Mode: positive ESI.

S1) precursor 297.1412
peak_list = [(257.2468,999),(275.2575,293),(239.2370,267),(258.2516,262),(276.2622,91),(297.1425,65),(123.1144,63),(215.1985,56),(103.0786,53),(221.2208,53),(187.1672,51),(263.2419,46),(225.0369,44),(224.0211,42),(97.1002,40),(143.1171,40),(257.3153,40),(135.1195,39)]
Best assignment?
Tentative composition C12H22N2NaO5+. Another ion of the same compound would help confirm this. Much of the strong signal is not assigned to this ion. tR 1.6 min.

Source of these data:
Species: Homo sapiens
Mass spectrometer: maXis
Material: skin swab
Data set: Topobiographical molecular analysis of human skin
